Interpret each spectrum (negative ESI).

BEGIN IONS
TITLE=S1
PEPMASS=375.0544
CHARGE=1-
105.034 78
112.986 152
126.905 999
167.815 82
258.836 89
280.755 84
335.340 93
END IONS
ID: Reads as inorganic or metal-containing ion. Estimated probability 0.65. The spectrum may be mixed. Retention 33 s. CE 30.

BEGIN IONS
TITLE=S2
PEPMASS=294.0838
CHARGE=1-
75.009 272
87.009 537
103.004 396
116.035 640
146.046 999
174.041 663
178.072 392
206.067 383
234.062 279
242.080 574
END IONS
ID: Ion formula probably C10H16NO9-. Estimated probability 0.90. Retention 36 s. CE 30.
Peak assignments: 75.009 C2H3O3-; 87.009 C3H3O3-; 103.004 C3H3O4- (C7H13NO5 lost); 116.035 C4H6NO3- (C6H10O6 lost); 146.046 C5H8NO4- (C5H8O5 lost); 174.041 C6H8NO5- (C4H8O4 lost); 178.072 C6H12NO5- (C4H4O4 lost); 206.067 C7H12NO6- (C3H4O3 lost); 234.062 C8H12NO7- (C2H4O2 lost)

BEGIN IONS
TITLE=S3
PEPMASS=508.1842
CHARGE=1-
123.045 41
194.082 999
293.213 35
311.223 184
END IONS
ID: Ranked ion formulas (unconfirmed): C25H34NO6S2- 0.17. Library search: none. Retention 43 s. CE 30.

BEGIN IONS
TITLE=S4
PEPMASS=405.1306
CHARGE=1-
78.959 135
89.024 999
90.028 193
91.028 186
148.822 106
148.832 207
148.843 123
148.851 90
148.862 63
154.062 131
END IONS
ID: Ion formula probably C17H23O11-. What was isolated is the M+2 isotope of that ion. Retention 46 s. CE 30.

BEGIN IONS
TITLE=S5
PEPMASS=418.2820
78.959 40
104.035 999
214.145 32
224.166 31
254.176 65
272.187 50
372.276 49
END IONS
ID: Ion C21H40NO7-, likely [M+HCOO]- of C20H39NO5; structure open. Estimated probability 0.88. The spectrum may be mixed. Retention 49 s. CE 30.
Peak assignments: 104.035 C3H6NO3-; 254.176 C14H24NO3- (C7H16O4 lost); 272.187 C14H26NO4- (C7H14O3 lost); 372.276 C20H38NO5- (CH2O2 lost)

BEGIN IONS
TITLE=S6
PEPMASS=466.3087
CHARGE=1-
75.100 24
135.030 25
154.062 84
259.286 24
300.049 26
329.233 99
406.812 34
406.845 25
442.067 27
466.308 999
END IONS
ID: Ion formula probably C28H40N3O3-. Retention 58 s. CE 30.

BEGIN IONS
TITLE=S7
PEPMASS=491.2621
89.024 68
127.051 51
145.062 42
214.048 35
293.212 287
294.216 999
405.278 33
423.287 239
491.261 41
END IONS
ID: The ion is C23H41NO8P-. What was isolated is the M+1 isotope of that ion. Retention 62 s. CE 30.

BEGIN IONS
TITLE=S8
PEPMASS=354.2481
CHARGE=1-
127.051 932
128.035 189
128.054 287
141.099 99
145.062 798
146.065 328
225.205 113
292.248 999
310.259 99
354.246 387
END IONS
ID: The ion is C19H33N2O4-. What was isolated is the M+1 isotope of that ion. Estimated probability 0.97. Retention 85 s. CE 30.

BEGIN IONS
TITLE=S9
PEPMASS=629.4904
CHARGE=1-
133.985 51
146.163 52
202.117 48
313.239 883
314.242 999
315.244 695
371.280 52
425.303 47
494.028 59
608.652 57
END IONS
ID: Ion formula probably C36H67O8-. What was isolated is the M+2 isotope of that ion. Retention 85 s. CE 30.

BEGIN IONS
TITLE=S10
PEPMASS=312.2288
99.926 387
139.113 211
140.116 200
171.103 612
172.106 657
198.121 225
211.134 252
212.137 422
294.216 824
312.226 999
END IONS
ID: Ion formula probably C18H31O4-. What was isolated is the M+1 isotope of that ion. Retention 86 s. CE 30.

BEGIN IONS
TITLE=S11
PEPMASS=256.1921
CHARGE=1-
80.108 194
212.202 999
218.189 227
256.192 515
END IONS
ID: Ion C14H26NO3-, likely [M-H]- of C14H27NO3; structure open. Estimated probability 0.76. Retention 96 s. CE 30.
Peak assignments: 212.202 C13H26NO- (CO2 lost); 256.192 precursor
Candidates for C14H27NO3 [M-H]-, with the chance of each: N-Lauroylglycine, CCCCCCCCCCCC(=O)NCC(=O)O 0.48; other 0.52

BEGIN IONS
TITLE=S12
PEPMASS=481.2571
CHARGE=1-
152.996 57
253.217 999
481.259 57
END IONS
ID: Probably LPG 16:1, C22H43O9P, as [M-H]-. Estimated probability 0.81. Retention 103 s. CE 30.
Peak assignments: 152.996 C3H6O5P-; 253.217 C16H29O2-; 481.259 precursor

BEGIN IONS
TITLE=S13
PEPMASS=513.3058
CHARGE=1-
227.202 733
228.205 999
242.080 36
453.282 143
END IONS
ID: Ion formula probably C23H47NO9P-. What was isolated is the M+1 isotope of that ion. Retention 108 s. CE 30.

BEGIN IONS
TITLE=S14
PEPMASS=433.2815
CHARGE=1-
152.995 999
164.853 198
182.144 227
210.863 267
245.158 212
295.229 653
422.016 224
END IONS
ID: Ion formula probably C22H41O8-. Much of the strong signal is not assigned to this ion. Retention 119 s. CE 30.

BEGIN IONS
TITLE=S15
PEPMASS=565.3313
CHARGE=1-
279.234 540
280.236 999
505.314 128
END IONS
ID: The ion is C27H51NO9P-. What was isolated is the M+1 isotope of that ion. Retention 144 s. CE 30.

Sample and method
Species: Helicoverpa armigera
MS platform: Thermo Fusion Tribrid Orbitrap
Study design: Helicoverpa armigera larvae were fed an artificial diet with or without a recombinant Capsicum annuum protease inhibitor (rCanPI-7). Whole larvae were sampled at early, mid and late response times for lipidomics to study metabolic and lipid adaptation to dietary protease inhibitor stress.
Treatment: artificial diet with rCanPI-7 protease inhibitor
Time: late response (48 h)
Material: whole larvae
Method: negative mode
Medium: artificial diet
Title: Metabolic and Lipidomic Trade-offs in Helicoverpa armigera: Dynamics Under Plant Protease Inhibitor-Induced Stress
